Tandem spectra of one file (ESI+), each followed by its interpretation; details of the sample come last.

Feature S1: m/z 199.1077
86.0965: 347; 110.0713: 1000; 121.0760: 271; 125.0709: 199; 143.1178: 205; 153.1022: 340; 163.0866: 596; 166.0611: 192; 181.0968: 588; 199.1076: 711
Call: The ion is C9H15N2O3+. This ion alone may not settle the call. Elutes at 31 s.
Peak assignments: 199.1076: C9H15N2O3+ precursor | 181.0968: C9H13N2O2+ | 163.0866: C9H11N2O+ | 153.1022: C8H13N2O+ | 143.1178: C7H15N2O+ | 125.0709: C6H9N2O+ | 121.0760: C7H9N2+ | 86.0965: C5H12N+

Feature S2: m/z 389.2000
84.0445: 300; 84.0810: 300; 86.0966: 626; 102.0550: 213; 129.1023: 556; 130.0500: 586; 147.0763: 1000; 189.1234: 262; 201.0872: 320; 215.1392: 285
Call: Low-mass fragments fit 147.0763 C5H11N2O3+, 130.0500 C5H8NO3+, 129.1023 C6H13N2O+, 102.0550 C4H8NO2+, 86.0966 C5H12N+, 84.0810 C5H10N+, 84.0445 C4H6NO+. Possible markers: 86.0966 (leucine or isoleucine immonium), 84.0810 (lysine or pipecolate immonium), 84.0445 (glutamate or glutamine fragment). Elutes at 32 s.

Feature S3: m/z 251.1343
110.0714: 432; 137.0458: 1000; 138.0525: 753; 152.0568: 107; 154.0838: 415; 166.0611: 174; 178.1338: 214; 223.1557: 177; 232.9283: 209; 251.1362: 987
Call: Ion formula probably C8H19N4O5+. Possibly formed in the source. Elutes at 52 s.
Peak assignments: 251.1362: C8H19N4O5+ precursor | 166.0611: C7H8N3O2+ | 137.0458: C5H5N4O+ | 110.0714: C5H8N3+

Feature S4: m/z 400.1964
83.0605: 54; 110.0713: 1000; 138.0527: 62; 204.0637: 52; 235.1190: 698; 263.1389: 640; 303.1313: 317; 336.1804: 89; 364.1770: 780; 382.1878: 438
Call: [M+H]+ of C20H25N5O4; probably NC(Cc1cnc[nH]1)C(=O)N1CCCC1C(=O)NC(Cc1ccccc1)C(=O)O or a near isomer. Class: Polypeptides. Elutes at 95 s.
Peak assignments: 382.1878: C20H24N5O3+ | 364.1770: C20H22N5O2+ | 336.1804: C19H22N5O+ | 303.1313: C14H17N5O3+• | 263.1389: C14H19N2O3+ | 235.1190: C11H15N4O2+ | 110.0713: C5H8N3+ | 83.0605: C4H7N2+
Candidates for C20H25N5O4 [M+H]+, with the chance of each: NC(Cc1cnc[nH]1)C(=O)N1CCCC1C(=O)NC(Cc1ccccc1)C(=O)O 0.75 | something else 0.25

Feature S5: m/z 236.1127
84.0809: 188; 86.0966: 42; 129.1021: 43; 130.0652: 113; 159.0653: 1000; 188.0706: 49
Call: Likely triacetin, CC(=O)OCC(COC(C)=O)OC(C)=O (C9H14O6, [M+NH4]+). Elutes at 100 s.
Peak assignments: 159.0653: C7H11O4+
Candidates for C9H14O6 [M+NH4]+, with the chance of each: triacetin, CC(=O)OCC(COC(C)=O)OC(C)=O 0.79 | 1,1-diacetyloxypropan-2-yl acetate, CC(=O)OC(C)C(OC(C)=O)OC(C)=O 0.10 | something else 0.11

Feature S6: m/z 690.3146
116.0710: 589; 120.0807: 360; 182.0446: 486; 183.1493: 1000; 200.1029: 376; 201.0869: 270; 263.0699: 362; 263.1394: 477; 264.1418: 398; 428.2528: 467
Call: C28H48N7O11S+; most likely C28H47N7O11S as [M+H]+. No structure assigned. A better scan would help confirm this. Elutes at 102 s.
Peak assignments: 263.1394: C14H19N2O3+ | 201.0869: C8H13N2O4+ | 200.1029: C8H14N3O3+ | 183.1493: C10H19N2O+ | 120.0807: C8H10N+ | 116.0710: C5H10NO2+

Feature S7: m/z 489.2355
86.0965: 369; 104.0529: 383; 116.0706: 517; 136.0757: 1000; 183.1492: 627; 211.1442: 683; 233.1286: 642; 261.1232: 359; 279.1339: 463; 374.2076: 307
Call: Ion formula probably C21H37N4O7S+. A better scan would help confirm this. Elutes at 136 s.
Peak assignments: 374.2076: C20H28N3O4+ | 279.1339: C14H19N2O4+ | 261.1232: C14H17N2O3+ | 233.1286: C13H17N2O2+ | 211.1442: C11H19N2O2+ | 183.1492: C10H19N2O+ | 136.0757: C8H10NO+ | 116.0706: C5H10NO2+ | 104.0529: C4H10NS+ | 86.0965: C5H12N+

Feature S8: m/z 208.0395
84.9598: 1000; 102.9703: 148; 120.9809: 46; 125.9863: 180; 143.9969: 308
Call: Likely calcium adduct ion: CaC7H10N3O2+. Elutes at 176 s.

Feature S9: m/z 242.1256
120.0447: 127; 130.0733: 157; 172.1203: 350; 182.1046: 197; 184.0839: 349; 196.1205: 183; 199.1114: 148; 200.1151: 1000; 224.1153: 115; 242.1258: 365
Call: Ion formula probably C16H17O2+. What was isolated is the M+1 isotope of that ion. Elutes at 252 s.

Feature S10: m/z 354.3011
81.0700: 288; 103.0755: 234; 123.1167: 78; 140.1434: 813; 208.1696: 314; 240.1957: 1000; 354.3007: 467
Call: C21H40NO3+; most likely C21H39NO3 as [M+H]+. No structure assigned. Elutes at 364 s.
Peak assignments: 354.3007: C21H40NO3+ precursor | 240.1957: C14H26NO2+ | 208.1696: C13H22NO+ | 140.1434: C9H18N+ | 123.1167: C9H15+ | 103.0755: C5H11O2+ | 81.0700: C6H9+

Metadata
The study covers: Pseudomonas, Bacillus
MS platform: Q Exactive
Time: 96 hours
Medium: LB
Data set: Pseud Bac timecourse
MassIVE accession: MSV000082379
